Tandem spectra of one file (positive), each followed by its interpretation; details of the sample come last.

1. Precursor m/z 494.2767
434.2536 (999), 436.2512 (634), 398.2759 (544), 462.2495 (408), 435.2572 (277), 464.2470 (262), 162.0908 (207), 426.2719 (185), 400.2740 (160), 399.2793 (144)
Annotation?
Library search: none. No confident formula. Mass differences fit CH4O to 462.2495, C2H4O2 to 434.2536. RT = 314 s

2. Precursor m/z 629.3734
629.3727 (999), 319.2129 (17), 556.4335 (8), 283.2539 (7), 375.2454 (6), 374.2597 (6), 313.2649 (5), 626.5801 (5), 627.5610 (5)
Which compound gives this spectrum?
Ion formula probably C38H55NaO4P+. Another ion of the same compound would help confirm this. RT = 442 s

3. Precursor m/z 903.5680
625.2664 (999, C35H37N4O7+), 903.5666 (954, precursor), 627.2374 (712), 626.2673 (368), 567.2142 (305, C33H31N2O7+), 538.2557 (296, C29H36N3O7+), 565.2443 (277, C33H33N4O5+), 628.2369 (245), 885.5551 (200, C55H73N4O6+), 629.2362 (173)
Which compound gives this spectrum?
Ion formula probably C55H75N4O7+. The call may need more than this one scan. RT = 445 s

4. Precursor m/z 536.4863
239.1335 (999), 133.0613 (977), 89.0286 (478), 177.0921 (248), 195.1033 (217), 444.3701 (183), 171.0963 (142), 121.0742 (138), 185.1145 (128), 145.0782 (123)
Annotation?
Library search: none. No confident formula. RT = 406 s

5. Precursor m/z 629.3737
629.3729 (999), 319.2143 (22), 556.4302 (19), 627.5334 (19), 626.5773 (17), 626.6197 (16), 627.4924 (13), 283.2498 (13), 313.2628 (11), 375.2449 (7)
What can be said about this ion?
Ion formula probably C38H55NaO4P+. Another ion of the same compound would help confirm this. RT = 439 s

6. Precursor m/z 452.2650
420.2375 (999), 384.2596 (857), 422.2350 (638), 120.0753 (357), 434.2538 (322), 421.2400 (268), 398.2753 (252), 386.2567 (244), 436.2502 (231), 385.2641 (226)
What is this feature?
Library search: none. No confident formula. Mass differences fit H2O to 434.2538, CH4O to 420.2375. RT = 276 s

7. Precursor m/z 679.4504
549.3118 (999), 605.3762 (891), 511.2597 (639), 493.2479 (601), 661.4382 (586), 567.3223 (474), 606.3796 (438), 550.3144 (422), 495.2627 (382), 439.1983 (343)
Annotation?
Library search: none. No confident formula. Mass differences fit H2O to 661.4382. RT = 422 s

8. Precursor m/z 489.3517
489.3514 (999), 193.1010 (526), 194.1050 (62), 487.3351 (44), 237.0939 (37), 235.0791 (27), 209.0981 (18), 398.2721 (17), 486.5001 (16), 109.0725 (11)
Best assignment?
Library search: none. Tentative formulas, best first: C29H49N2O2S+ 0.55. If right, neutral C29H48N2O2S, [M+H]+. Under C29H49N2O2S+: fragment formulas: 237.0939 C13H17O2S+, 235.0791 C13H15O2S+. RT = 333 s

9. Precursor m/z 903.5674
625.2653 (999, C35H37N4O7+), 903.5682 (914, precursor), 627.2363 (723), 567.2140 (377, C33H31N2O7+), 626.2619 (361), 538.2545 (333, C29H36N3O7+), 565.2426 (271, C33H33N4O5+), 628.2392 (264), 885.5579 (229), 607.2548 (185, C35H35N4O6+)
Best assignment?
Ion formula probably C55H75N4O7+. The call may need more than this one scan. RT = 441 s

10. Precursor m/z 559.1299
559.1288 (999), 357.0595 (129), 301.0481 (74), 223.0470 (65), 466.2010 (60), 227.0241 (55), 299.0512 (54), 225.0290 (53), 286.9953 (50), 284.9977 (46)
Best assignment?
Ion formula probably C26H25ClN6NaO3S+. A better scan would help confirm this. RT = 298 s.
Structure candidates for C26H25ClN6O3S [M+Na]+, most likely first: N#CCCN(C1CCCC1)S(=O)(=O)c1ccc(Nc2ncc3c(n2)-c2ccc(Cl)cc2NC(=O)C3)cc1 (0.08) | [C-]#[N+]CCN(C1CCCC1)S(=O)(=O)c1ccc(Nc2ncc3c(n2)-c2ccc(Cl)cc2NC(=O)C3)cc1 (0.03) | something else (0.89)

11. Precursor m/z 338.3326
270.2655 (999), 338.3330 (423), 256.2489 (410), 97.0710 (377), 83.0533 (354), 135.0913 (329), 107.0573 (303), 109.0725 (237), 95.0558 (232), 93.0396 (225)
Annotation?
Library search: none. No confident formula. Fragments with one fitting formula: 135.0913 C8H11N2+. RT = 358 s

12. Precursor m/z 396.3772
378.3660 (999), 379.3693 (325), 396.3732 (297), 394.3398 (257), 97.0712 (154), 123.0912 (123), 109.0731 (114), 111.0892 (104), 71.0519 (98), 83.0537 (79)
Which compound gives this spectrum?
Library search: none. No confident formula. Mass differences fit H2O to 378.3660. Fragments with one fitting formula: 123.0912 C7H11N2+. RT = 375 s

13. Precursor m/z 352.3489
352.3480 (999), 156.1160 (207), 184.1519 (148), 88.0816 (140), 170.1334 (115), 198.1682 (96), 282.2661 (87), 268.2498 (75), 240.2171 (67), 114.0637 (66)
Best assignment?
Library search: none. No confident formula. RT = 351 s

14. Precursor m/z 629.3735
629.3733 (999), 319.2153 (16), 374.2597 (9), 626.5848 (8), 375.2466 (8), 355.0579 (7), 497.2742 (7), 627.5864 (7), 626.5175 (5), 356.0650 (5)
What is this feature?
Ion formula probably C38H55NaO4P+. Another ion of the same compound would help confirm this. RT = 444 s

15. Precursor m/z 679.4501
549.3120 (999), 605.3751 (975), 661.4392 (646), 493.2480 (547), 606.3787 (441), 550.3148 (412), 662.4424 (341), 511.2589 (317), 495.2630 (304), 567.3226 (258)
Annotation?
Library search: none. No confident formula. Mass differences fit H2O to 661.4392. RT = 419 s

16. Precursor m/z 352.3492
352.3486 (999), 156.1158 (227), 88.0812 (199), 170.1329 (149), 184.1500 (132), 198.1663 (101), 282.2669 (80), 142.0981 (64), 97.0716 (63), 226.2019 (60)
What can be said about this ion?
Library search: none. No confident formula. RT = 347 s

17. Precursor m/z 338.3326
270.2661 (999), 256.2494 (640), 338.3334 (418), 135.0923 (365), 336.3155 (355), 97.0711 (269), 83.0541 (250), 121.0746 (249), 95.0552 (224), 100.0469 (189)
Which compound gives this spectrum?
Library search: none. No confident formula. RT = 354 s

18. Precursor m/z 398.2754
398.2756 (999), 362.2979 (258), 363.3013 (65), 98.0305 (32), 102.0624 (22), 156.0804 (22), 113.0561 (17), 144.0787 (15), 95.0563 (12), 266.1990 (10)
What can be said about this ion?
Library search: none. No confident formula. Mass differences fit HCl to 362.2979. Fragments with one fitting formula: 156.0804 C11H10N+. RT = 284 s

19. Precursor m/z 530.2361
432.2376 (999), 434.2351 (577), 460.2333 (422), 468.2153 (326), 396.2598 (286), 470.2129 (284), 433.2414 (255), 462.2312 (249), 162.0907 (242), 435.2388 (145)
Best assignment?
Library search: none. No confident formula. Mass differences fit C2H4O2 to 470.2129. RT = 275 s

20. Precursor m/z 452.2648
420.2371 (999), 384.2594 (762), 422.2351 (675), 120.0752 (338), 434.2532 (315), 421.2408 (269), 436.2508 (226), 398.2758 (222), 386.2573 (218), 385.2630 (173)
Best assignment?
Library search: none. No confident formula. Mass differences fit H2O to 434.2532, CH4O to 420.2371. RT = 278 s

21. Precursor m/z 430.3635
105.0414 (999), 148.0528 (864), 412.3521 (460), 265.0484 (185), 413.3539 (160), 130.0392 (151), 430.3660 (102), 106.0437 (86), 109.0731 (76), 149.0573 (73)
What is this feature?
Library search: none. No confident formula. Mass differences fit H2O to 412.3521. RT = 368 s

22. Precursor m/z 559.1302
559.1293 (999, precursor), 357.0590 (118, C22H13O3S+), 223.0470 (78), 301.0483 (74), 225.0420 (68), 466.1997 (68), 299.0506 (51), 300.0510 (50), 284.9970 (48), 286.9966 (48)
Best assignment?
Ion formula probably C26H25ClN6NaO3S+. A better scan would help confirm this. RT = 302 s.
Structure candidates for C26H25ClN6O3S [M+Na]+, most likely first: N#CCCN(C1CCCC1)S(=O)(=O)c1ccc(Nc2ncc3c(n2)-c2ccc(Cl)cc2NC(=O)C3)cc1 (0.08) | [C-]#[N+]CCN(C1CCCC1)S(=O)(=O)c1ccc(Nc2ncc3c(n2)-c2ccc(Cl)cc2NC(=O)C3)cc1 (0.03) | something else (0.89)

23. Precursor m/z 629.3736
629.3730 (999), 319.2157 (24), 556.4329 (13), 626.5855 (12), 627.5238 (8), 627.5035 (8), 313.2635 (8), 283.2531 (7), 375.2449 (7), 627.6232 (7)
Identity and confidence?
Ion formula probably C38H55NaO4P+. Another ion of the same compound would help confirm this. RT = 440 s

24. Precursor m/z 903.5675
625.2651 (999, C35H37N4O7+), 903.5673 (890, precursor), 627.2365 (713), 567.2143 (398, C33H31N2O7+), 626.2661 (390), 538.2548 (285, C29H36N3O7+), 628.2382 (277), 885.5569 (265), 565.2443 (264, C33H33N4O5+), 629.2350 (193)
Best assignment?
Ion formula probably C55H75N4O7+. The call may need more than this one scan. RT = 443 s.
Structure candidates for C55H74N4O7 [M+H]+, most likely first: C=Cc1c(C)c2cc3nc(c4c5nc(cc6[nH]c(cc1[nH]2)c(C)c6CC)C(C)=C5C(=O)OC4(O)C(=O)OC)C(CCC(=O)OCC=C(C)CCCC(C)CCCC(C)CCCC(C)C)C3C (0.10) | something else (0.90)

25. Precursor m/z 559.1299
559.1289 (999, precursor), 357.0591 (104, C22H13O3S+), 301.0481 (77), 466.2004 (75), 225.0421 (70), 223.0473 (68), 356.0618 (52, C18H15ClN3OS+), 286.9958 (51), 355.0620 (39), 300.0518 (38)
Identity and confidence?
Ion formula probably C26H25ClN6NaO3S+. A better scan would help confirm this. RT = 299 s.
Structure candidates for C26H25ClN6O3S [M+Na]+, most likely first: N#CCCN(C1CCCC1)S(=O)(=O)c1ccc(Nc2ncc3c(n2)-c2ccc(Cl)cc2NC(=O)C3)cc1 (0.08) | [C-]#[N+]CCN(C1CCCC1)S(=O)(=O)c1ccc(Nc2ncc3c(n2)-c2ccc(Cl)cc2NC(=O)C3)cc1 (0.03) | something else (0.89)

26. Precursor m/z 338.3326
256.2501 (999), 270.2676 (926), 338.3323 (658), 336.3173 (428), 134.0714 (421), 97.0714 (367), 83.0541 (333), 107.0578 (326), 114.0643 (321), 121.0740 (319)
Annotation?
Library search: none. No confident formula. Fragments with one fitting formula: 134.0714 C7H8N3+. RT = 353 s

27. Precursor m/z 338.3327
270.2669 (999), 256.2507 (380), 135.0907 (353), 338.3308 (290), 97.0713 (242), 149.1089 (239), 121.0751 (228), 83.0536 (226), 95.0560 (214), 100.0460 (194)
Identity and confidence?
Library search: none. No confident formula. RT = 357 s

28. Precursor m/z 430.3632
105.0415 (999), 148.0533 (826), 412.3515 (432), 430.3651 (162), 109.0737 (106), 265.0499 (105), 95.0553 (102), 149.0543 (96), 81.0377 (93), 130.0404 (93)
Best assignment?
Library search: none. No confident formula. Mass differences fit H2O to 412.3515. Fragments with one fitting formula: 130.0404 C7H4N3+. RT = 369 s

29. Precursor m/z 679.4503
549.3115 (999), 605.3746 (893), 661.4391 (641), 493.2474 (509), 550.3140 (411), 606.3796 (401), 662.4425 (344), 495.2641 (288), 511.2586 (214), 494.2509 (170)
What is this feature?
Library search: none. No confident formula. Mass differences fit H2O to 661.4391. RT = 416 s

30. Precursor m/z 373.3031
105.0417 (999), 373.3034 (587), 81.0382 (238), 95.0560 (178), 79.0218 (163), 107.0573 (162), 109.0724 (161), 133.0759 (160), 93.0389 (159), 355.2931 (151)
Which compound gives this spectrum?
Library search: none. No confident formula. Fragments with one fitting formula: 133.0759 C8H9N2+. RT = 324 s

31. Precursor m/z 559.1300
559.1292 (999, precursor), 357.0591 (109, C22H13O3S+), 466.2001 (75), 301.0489 (71), 223.0466 (58, C6H9ClN6Na+), 225.0422 (57), 286.9956 (47), 358.0592 (46), 356.0611 (42), 227.0242 (41)
What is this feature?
Ion formula probably C26H25ClN6NaO3S+. A better scan would help confirm this. RT = 301 s.
Structure candidates for C26H25ClN6O3S [M+Na]+, most likely first: N#CCCN(C1CCCC1)S(=O)(=O)c1ccc(Nc2ncc3c(n2)-c2ccc(Cl)cc2NC(=O)C3)cc1 (0.08) | [C-]#[N+]CCN(C1CCCC1)S(=O)(=O)c1ccc(Nc2ncc3c(n2)-c2ccc(Cl)cc2NC(=O)C3)cc1 (0.03) | something else (0.89)

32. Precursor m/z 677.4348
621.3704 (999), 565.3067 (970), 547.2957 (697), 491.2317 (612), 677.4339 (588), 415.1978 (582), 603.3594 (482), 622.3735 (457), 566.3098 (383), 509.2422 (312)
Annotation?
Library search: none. No confident formula. Mass differences fit C4H8 to 621.3704. RT = 429 s

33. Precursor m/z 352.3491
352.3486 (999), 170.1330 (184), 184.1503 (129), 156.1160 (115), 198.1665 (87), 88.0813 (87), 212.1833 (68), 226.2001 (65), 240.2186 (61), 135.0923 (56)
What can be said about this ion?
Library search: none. No confident formula. Fragments with one fitting formula: 135.0923 C8H11N2+. RT = 344 s

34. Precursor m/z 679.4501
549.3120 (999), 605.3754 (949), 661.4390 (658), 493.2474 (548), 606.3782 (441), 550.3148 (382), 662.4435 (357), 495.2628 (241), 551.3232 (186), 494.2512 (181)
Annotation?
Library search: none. Tentative formulas, best first: C44H59N2O4+ 0.11. Mass differences fit H2O to 661.4390. RT = 420 s

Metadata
Species: Moorena bouillonii
Mass spectrometer: impact HD
This injection: latitude and longitude as deposited: 16.85 N, 112.35 E; shrimp association: shrimp; setting: Paracel Islands; material: cyanobacterial biomass; extract: dichloromethane-methanol (2:1)
Project: Moorena bouillonii extracts
Repository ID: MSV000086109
